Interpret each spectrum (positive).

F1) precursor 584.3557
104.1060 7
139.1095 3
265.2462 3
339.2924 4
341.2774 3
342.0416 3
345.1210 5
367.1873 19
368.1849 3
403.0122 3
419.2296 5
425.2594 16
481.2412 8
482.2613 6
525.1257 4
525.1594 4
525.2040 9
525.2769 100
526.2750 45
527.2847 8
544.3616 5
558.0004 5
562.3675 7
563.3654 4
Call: Tentative composition C32H51NNaO7+. This ion alone may not settle the call. Some main peaks are unassigned, so the spectrum may be mixed. Retention time: 360 s.

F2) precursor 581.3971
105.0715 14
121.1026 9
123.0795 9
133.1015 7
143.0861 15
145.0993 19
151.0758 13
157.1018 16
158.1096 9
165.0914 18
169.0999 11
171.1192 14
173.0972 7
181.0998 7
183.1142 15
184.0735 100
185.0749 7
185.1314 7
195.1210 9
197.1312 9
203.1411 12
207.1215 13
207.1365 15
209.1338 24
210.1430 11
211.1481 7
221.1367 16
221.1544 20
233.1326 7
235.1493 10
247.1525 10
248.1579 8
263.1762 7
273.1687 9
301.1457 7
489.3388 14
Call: Low-mass fragments fit 165.0914 C10H13O2+, 157.1018 C12H13+, 151.0758 C9H11O2+, 143.0861 C11H11+, 133.1015 C10H13+. Retention time: 389 s.

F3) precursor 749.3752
108.0907 1
135.0958 1
145.0670 1
149.0199 1
176.0642 1
183.1203 1
281.0901 1
325.1324 1
339.0255 1
383.1652 1 C26H23O3+
411.1837 1 C15H32NaO11+
437.1939 1 C24H30NaO6+
456.9718 1
519.1207 1
587.2170 1
587.3188 12 C31H48NaO9+
588.2584 1
588.3226 4
589.2734 1
589.3316 1
665.8441 1
747.4044 1
749.3724 100 C37H58NaO14+ (precursor)
Call: Tentative composition C37H58NaO14+. A better scan would help confirm this. Retention time: 346 s.

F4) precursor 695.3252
121.0995 1
175.1508 1
185.0444 1 C8H9O5+
219.0477 1
241.1858 1
259.0796 1 C9H16NaO7+
259.2054 1 C18H27O+
275.1261 2 C14H20NaO4+
276.1349 1
293.0613 1
311.0591 1
315.1572 1
321.0487 1
333.2406 1
339.0583 1
347.0913 1 C21H15O5+
356.1486 4
357.1559 3 C17H25O8+
357.6601 1
365.1064 2 C12H22NaO11+
421.1290 2
455.1002 1
533.2725 23 C27H42NaO9+
534.2753 6
535.2809 8
536.2909 3
695.3239 100 C33H52NaO14+ (precursor)
Call: Tentative composition C33H52NaO14+. A better scan would help confirm this. Retention time: 311 s.

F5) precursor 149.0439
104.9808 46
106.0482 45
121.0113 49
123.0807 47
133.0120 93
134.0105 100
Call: Tentative composition C5H9O5+. A better scan would help confirm this. Some main peaks are unassigned, so the spectrum may be mixed. Retention time: 185 s.

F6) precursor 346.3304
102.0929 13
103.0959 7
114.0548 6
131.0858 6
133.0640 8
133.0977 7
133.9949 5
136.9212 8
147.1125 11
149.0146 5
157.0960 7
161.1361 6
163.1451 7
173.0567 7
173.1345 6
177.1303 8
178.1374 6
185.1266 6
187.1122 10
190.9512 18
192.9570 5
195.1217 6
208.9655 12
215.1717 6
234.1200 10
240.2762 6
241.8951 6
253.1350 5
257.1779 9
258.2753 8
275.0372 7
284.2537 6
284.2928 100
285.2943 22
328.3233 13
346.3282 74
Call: Low-mass fragments fit 133.0977 C5H13N2O2+, 131.0858 C10H11+, 114.0548 C5H8NO2+. Retention time: 333 s.

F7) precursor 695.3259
107.0853 3 C8H11+
115.0728 3
119.0853 2 C9H11+
132.0894 2
150.0948 2
153.0832 2
161.1319 2 C12H17+
185.0455 3 C8H9O5+
198.0196 2
213.1596 2
220.0432 2
236.1269 2
249.1853 2 C16H25O2+
267.8336 2
275.1971 2
319.2057 2 C23H27O+
365.1010 3
381.2097 2
403.1590 2
421.1278 7
434.0031 2
484.9292 2
518.0046 2
533.2128 3
533.2762 25 C29H41O9+
534.2811 7
535.2751 3 C25H43O12+
565.5229 2
693.2679 2
695.3256 100 C33H52NaO14+ (precursor)
Call: Ion formula C33H52NaO14+; adduct and structure open. A better scan would help confirm this. Retention time: 306 s.

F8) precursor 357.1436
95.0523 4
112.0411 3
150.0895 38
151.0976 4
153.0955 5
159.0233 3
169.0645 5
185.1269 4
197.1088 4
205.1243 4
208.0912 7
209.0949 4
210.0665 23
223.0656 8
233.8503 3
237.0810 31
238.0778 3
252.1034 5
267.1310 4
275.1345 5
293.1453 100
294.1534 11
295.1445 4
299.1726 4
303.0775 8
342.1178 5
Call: Tentative composition C14H26N2NaO5S+. Retention time: 168 s.

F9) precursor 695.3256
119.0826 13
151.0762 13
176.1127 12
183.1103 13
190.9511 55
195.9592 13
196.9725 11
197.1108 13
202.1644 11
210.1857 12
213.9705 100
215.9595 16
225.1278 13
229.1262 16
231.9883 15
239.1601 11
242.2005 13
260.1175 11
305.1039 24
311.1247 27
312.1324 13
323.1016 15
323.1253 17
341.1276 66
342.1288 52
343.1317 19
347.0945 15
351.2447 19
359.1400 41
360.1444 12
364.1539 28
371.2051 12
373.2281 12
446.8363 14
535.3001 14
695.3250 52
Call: Ion formula C33H52NaO14+; adduct and structure open. A better scan would help confirm this. Retention time: 315 s.

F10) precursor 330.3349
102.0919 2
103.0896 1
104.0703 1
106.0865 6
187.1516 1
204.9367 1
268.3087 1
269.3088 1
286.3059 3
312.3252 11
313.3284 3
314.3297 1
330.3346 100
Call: Neutral losses: H2O to 312.3252. Low-mass fragments fit 106.0865 C4H12NO2+, 102.0919 C5H12NO+. Retention time: 363 s.

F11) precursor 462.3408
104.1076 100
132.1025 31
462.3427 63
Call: Candidate ion formulas, none certain: C28H48NO2S+ (50% of fragment height). The first would be C28H47NO2S as [M+H]+. If C28H48NO2S+: assigned ions: 132.1025 C6H14NO2+, 104.1076 C5H14NO+. Retention time: 340 s.

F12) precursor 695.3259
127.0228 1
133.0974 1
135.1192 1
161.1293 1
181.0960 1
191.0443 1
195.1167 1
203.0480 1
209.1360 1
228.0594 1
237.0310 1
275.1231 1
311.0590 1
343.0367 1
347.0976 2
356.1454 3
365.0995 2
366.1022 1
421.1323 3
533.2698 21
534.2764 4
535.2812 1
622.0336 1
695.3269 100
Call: Tentative composition C33H52NaO14+. A better scan would help confirm this. Retention time: 304 s.

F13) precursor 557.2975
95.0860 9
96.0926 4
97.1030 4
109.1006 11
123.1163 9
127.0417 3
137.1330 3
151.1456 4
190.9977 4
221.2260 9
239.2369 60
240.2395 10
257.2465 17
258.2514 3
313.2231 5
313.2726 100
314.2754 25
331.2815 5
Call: Ion formula C25H49O11S+; adduct and structure open. Retention time: 357 s.

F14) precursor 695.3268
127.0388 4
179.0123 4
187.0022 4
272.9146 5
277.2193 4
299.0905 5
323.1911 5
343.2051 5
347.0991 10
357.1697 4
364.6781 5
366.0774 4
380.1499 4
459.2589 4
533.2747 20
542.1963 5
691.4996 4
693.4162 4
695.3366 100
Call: Neutral losses: C6H10O5 to 533.2747. Low-mass fragments fit 127.0388 C6H7O3+. Retention time: 313 s.

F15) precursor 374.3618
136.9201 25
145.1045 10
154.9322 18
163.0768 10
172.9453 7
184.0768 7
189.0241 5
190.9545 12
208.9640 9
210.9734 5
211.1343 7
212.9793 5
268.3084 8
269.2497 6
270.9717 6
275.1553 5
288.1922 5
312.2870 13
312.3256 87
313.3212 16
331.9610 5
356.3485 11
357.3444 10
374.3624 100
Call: Tentative composition C22H48NO3+. A better scan would help confirm this. Retention time: 367 s.

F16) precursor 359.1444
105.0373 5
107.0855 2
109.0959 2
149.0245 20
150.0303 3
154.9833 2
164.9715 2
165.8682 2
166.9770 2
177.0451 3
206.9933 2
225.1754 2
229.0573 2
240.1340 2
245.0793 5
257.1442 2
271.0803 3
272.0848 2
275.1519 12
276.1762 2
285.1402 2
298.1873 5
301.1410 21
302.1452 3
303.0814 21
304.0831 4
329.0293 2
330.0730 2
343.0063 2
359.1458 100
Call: Neutral losses: C4H8 to 303.0814. Low-mass fragments fit 107.0855 C8H11+. Retention time: 383 s.

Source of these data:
Organism listed for the study: Coral
Mass spectrometer: Q Exactive
Data set: Coral Organelles
Keywords: Coral, non-targted metabolomics
Accession: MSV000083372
